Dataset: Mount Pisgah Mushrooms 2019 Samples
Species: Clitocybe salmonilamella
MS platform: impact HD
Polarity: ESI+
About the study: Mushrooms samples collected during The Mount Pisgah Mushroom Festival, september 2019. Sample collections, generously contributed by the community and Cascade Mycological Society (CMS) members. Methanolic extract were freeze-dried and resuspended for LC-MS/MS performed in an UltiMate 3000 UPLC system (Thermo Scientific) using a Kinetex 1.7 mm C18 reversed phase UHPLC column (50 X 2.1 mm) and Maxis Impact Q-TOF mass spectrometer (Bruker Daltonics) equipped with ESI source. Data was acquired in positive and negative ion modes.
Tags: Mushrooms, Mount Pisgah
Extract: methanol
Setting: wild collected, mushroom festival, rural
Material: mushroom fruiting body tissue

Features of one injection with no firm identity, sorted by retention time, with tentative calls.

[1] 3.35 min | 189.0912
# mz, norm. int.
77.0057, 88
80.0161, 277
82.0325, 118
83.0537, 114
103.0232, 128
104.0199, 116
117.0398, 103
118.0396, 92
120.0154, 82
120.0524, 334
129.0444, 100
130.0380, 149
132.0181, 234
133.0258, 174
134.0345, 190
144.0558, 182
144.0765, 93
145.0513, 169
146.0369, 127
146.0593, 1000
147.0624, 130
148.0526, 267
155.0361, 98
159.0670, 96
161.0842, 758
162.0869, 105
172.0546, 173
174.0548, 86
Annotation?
Small ions: 129.0444 C8H5N2+, 118.0396 C6H4N3+.

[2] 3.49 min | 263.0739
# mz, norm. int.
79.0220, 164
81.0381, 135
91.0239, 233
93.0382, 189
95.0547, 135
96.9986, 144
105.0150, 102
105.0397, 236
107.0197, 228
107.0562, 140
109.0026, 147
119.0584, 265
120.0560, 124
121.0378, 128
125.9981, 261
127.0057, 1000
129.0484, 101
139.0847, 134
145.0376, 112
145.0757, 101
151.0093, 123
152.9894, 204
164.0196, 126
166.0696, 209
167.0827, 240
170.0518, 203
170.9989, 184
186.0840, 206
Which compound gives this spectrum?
Not annotated.

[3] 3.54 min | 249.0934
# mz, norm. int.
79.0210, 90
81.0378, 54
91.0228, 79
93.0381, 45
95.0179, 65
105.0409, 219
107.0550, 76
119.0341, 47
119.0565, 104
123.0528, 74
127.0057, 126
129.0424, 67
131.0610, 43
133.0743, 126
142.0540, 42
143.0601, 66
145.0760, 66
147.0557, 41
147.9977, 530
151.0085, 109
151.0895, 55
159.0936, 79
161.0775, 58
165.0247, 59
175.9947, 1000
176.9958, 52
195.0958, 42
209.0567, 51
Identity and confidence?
Not annotated.

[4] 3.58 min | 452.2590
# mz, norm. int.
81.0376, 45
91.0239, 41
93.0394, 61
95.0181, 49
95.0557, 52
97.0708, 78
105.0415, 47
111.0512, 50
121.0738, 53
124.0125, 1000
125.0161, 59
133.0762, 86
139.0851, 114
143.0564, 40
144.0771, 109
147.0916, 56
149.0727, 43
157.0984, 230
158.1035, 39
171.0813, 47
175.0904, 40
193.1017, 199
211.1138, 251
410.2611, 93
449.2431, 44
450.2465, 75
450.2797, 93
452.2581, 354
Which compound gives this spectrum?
Small ions: 147.0916 C9H11N2+, 133.0762 C8H9N2+.

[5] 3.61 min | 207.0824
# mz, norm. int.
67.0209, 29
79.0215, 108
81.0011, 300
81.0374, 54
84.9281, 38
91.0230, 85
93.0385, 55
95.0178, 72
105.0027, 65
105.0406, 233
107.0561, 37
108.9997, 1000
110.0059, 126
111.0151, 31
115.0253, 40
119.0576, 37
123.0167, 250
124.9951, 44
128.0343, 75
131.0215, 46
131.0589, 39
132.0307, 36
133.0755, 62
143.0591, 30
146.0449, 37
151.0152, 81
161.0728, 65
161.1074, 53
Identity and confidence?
Small ions: 161.1074 C10H13N2+, 133.0755 C8H9N2+.

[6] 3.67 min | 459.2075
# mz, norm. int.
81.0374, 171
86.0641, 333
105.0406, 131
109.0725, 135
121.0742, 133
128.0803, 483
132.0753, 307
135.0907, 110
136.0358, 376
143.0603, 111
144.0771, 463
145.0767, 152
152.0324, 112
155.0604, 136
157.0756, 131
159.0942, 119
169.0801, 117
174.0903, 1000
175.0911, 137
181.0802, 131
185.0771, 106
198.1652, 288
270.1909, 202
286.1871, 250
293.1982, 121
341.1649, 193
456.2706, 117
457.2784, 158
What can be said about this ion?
Small ions: 157.0756 C10H9N2+, 143.0603 C9H7N2+.

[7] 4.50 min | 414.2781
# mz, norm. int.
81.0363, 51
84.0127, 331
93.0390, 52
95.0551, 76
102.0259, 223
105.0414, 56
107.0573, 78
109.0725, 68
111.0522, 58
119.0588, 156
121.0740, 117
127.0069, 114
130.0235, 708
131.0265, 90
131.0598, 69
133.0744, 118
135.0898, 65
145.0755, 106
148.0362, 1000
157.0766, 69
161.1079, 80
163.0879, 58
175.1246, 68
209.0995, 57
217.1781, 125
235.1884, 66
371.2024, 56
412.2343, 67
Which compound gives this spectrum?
Small ions: 145.0755 C9H9N2+, 131.0598 C8H7N2+.

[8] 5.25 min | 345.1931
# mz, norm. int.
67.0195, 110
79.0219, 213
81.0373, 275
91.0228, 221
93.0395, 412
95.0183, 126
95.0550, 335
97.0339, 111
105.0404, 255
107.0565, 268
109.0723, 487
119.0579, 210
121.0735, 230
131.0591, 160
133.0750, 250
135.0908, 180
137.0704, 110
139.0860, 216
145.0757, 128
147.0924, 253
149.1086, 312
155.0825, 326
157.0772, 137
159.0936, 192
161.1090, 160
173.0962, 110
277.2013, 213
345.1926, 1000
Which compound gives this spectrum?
Small ions: 145.0757 C9H9N2+, 135.0908 C8H11N2+.

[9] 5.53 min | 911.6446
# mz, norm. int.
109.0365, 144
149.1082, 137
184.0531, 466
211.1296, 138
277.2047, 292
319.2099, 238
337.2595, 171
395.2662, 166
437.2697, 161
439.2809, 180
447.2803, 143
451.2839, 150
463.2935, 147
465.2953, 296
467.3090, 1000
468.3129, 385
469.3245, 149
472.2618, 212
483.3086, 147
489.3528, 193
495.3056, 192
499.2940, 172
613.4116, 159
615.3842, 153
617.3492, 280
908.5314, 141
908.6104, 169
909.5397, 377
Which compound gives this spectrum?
No confident match or formula.

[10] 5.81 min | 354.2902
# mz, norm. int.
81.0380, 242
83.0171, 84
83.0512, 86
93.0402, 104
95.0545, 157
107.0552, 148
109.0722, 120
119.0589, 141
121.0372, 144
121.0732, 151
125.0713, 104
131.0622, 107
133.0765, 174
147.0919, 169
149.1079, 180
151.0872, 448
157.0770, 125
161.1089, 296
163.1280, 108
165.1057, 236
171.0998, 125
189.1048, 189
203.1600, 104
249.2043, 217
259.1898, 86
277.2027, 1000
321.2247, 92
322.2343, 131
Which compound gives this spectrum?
Small ions: 147.0919 C9H11N2+, 133.0765 C8H9N2+, 125.0713 C6H9N2O+.

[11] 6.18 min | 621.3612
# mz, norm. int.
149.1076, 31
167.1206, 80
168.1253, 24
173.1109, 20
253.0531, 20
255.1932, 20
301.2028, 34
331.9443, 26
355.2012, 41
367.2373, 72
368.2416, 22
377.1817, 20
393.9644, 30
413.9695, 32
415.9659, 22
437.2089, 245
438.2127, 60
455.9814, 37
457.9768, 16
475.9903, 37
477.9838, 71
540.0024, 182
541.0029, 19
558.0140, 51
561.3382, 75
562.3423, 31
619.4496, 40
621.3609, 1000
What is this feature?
Precursor loses C2H4O2 to 561.3382. Small ions: 149.1076 C9H13N2+.

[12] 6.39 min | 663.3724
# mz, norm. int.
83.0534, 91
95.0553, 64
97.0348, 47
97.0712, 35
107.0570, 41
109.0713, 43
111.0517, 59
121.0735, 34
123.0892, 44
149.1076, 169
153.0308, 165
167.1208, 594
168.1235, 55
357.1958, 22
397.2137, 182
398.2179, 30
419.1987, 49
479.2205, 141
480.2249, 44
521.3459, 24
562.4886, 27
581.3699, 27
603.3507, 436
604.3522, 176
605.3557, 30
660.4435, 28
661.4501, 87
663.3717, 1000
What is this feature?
Precursor loses C2H4O2 to 603.3507. Small ions: 149.1076 C9H13N2+.

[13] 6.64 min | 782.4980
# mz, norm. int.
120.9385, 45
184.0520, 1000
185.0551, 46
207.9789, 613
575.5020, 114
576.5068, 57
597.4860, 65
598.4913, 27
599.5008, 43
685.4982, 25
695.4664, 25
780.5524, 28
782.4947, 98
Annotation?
Likely the lipid PS 34:2 (C40H74NO10P, [M+Na]+). Another ion of the same compound would help confirm this.
